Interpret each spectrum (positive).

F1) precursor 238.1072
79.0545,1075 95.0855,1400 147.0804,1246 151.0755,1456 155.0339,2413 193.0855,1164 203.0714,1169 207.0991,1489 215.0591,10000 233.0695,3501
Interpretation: Best ion formula, uncertain: C12H16NO4+. Much of the strong signal is not assigned to this ion. Retention time: 143 s.

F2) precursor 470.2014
107.0492,10000[C7H7O+] 108.0524,631 137.0600,657[C8H9O2+] 140.0682,341 147.0438,1152[C9H7O2+] 151.0389,549[C8H7O3+] 183.0798,443[C13H11O+] 191.0824,1187 209.0443,706[C10H9O5+] 470.2051,459[precursor]
Interpretation: Best ion formula, uncertain: C22H32NO10+. Confidence 0.63. Retention time: 146 s.

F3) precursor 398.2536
60.0448,2267[C2H6NO+] 121.0284,4653[C7H5O2+] 132.0655,3547[C5H10NO3+] 147.0441,2063[C9H7O2+] 202.0599,4302 233.1172,2786 251.1272,1923[C14H19O4+] 326.2109,1987[C21H28NO2+ loss of H8O4] 380.2433,3616[C21H34NO5+ loss of H2O] 398.2540,10000[precursor]
Interpretation: Best ion formula, uncertain: C21H36NO6+. Confidence 0.59. Retention time: 147 s.

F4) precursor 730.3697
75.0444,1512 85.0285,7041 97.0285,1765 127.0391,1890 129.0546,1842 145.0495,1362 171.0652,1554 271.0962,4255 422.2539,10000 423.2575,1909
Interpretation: Small ions: 85.0285 C4H5O2+, 75.0444 C3H7O2+. No confident formula. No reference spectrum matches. Retention time: 143 s.

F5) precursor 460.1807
73.0287,793[C3H5O2+] 85.0285,945[C4H5O2+] 97.0284,1113[C5H5O2+] 107.0492,10000[C7H7O+] 108.0525,895 115.0390,558[C5H7O3+] 121.0283,621[C7H5O2+] 123.0440,939[C7H7O2+] 131.0491,1254[C9H7O+] 149.0599,1115[C9H9O2+]
Interpretation: Best ion formula, uncertain: C20H30NO11+. This spectrum alone may not be enough to confirm it. Confidence 0.56. Retention time: 142 s.

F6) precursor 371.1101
81.0337,4805[C5H5O+] 83.0493,2235[C5H7O+] 107.0491,8296[C7H7O+] 109.0284,2373[C6H5O2+] 111.0442,6440[C6H7O2+] 121.0285,5376[C7H5O2+] 167.0702,3203[C9H11O3+] 187.0754,4451[C12H11O2+] 265.0702,10000[C13H13O6+] 371.1099,9600[precursor]
Interpretation: C18H20NaO7+; most likely C18H20O7 as [M+Na]+. No structure assigned. A better scan would help confirm this. Confidence 0.85. Retention time: 145 s.

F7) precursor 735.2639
107.0491,1841[C7H7O+] 175.0366,10000[C8H8NaO3+] 179.0314,967[C7H8NaO4+] 189.0520,646[C9H10NaO3+] 219.0633,967[C10H12NaO4+] 385.1249,1276 399.1400,1198 447.1263,1434 448.1299,687 735.2624,2488[precursor]
Interpretation: Best ion formula, uncertain: C37H44NaO14+. Confidence 0.66. Retention time: 144 s.
Ranked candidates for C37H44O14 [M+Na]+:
  COc1cc(C(O)C(CO)Oc2ccc(C(O)C(CO)Oc3ccc(C(O)C(CO)c4ccc(O)c(OC)c4)cc3OC)cc2OC)ccc1O (12%)
  other (88%)

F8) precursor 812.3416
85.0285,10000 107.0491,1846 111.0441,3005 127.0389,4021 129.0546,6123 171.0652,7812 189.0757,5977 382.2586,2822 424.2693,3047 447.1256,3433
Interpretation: Small ions: 85.0285 C4H5O2+. No confident formula. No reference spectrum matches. Retention time: 145 s.

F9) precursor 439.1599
57.0340,698[C3H5O+] 71.0494,6206[C4H7O+] 85.0285,7734[C4H5O2+] 107.0491,1567[C7H7O+] 129.0546,2133[C6H9O3+] 131.0491,10000[C9H7O+] 132.0524,952 163.0390,2437[C9H7O3+] 249.1120,1421[C14H17O4+] 293.1010,618[C15H17O6+]
Interpretation: Tentatively CC1OC(OCC2OC(OC(=O)C=Cc3ccccc3)C(O)C(O)C2O)C(O)C(O)C1O or a related isomer (C21H28O11, [M+H-H2O]+). Class: Cinnamic acids and derivatives. Confidence 0.52. Retention time: 147 s.
Ranked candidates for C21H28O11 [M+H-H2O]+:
  CC1OC(OCC2OC(OC(=O)C=Cc3ccccc3)C(O)C(O)C2O)C(O)C(O)C1O (34%)
  other (66%)

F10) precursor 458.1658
71.0495,1119[C4H7O+] 85.0285,1787[C4H5O2+] 97.0285,840[C5H5O2+] 107.0491,10000[C7H7O+] 108.0524,776 121.0284,5889[C7H5O2+] 131.0491,4983[C9H7O+] 139.0389,1554[C7H7O3+] 265.0701,1076[C13H13O6+] 283.0809,1119[C13H15O7+]
Interpretation: C20H28NO11+; most likely C20H24O11 as [M+NH4]+. No structure assigned. A better scan would help confirm this. Confidence 0.89. Retention time: 144 s.

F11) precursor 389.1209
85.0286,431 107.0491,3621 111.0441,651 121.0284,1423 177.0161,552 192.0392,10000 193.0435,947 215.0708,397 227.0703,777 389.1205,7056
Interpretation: Best ion formula, uncertain: C20H21O8+. A better scan would help confirm this. Retention time: 144 s.

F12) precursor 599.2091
107.0492,977[C7H7O+] 205.0472,10000[C9H10NaO4+] 206.0504,874 219.0627,1510[C10H12NaO4+] 249.1120,8184[C14H17O4+] 250.1153,1409 273.0742,584 274.0784,896 341.0991,683[C17H18NaO6+] 599.2099,3435[precursor]
Interpretation: C29H36NaO12+; most likely C29H36O12 as [M+Na]+. No structure assigned. Confidence 0.70. Retention time: 146 s.

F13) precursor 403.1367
85.0285,208 107.0491,427[C7H7O+] 137.0596,300[C8H9O2+] 191.0311,244 206.0550,6260[C9H11NaO4+•] 207.0600,699 209.0439,193 331.1118,203 403.1356,10000[precursor]
Interpretation: [M+Na]+ of C19H24O8; best candidate, uncertain: COc1cc(C(O)C(CO)Oc2c(OC)cc(CO)cc2OC)ccc1O. Class: Dibenzylbutane lignans. Confidence 0.55. Retention time: 142 s.
Ranked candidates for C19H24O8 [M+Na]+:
  COc1cc(C(O)C(CO)Oc2c(OC)cc(CO)cc2OC)ccc1O (55%)
  other (45%)

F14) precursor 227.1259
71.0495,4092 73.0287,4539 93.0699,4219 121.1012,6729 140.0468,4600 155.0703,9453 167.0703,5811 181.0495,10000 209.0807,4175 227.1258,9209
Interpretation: Small ions: 121.1012 C9H13+, 93.0699 C7H9+, 73.0287 C3H5O2+, 71.0495 C4H7O+. No confident formula. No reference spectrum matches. Retention time: 144 s.

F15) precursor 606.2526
97.0285,1571[C5H5O2+] 107.0491,10000[C7H7O+] 137.0596,6289[C8H9O2+] 147.0441,1620[C9H7O2+] 151.0391,1375[C8H7O3+] 161.0596,2620[C10H9O2+] 179.0706,3662[C10H11O3+] 191.0706,2229[C11H11O3+] 203.0697,3860[C12H11O3+] 221.0804,2578[C12H13O4+]
Interpretation: C30H40NO12+; most likely C30H36O12 as [M+NH4]+. No structure assigned. This ion alone may not settle the call. Confidence 0.78. Retention time: 141 s.

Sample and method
Source: Mus musculus
MS platform: Q Exactive
Study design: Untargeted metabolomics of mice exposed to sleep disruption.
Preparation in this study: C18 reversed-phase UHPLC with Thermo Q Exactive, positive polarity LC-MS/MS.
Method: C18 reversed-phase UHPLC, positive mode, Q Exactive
Treatment: sleep disruption (group not specified)
Strain: C57BL/6N
Data set: ONR MouseStudy
